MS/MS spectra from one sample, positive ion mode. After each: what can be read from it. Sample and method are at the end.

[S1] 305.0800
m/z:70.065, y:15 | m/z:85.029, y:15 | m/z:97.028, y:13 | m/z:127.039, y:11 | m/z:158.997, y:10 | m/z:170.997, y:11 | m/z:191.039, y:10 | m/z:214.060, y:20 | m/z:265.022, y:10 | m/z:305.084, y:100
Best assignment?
By mass alone: 85.029 C4H5O2+, 70.065 C4H8N+. RT = 21 s

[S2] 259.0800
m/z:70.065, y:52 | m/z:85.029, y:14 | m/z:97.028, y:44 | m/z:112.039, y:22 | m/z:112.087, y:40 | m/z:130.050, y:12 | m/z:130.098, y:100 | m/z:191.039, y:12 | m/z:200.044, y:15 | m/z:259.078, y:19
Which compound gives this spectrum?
Losses from the precursor: C6H10O5 to 97.028. By mass alone: 130.050 C5H8NO3+, 112.039 C5H6NO2+, 85.029 C4H5O2+, 70.065 C4H8N+. RT = 21 s

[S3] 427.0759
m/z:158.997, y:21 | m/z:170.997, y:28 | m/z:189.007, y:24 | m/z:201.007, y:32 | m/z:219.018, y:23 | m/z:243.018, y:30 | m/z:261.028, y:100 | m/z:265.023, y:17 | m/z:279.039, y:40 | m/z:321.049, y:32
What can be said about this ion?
Losses from the precursor: C6H10O5 to 265.023. Candidate ion formulas, none certain: C11H25O13P2+ 0.09. RT = 20 s

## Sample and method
Source: Homo sapiens
Acquired on: Q Exactive
Method: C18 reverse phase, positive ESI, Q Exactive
Extract: ethanol-water (9:1)
Material: arm skin swab
Time: day 4
Keywords: SEED, untargeted metabolomics, fecal
Accession: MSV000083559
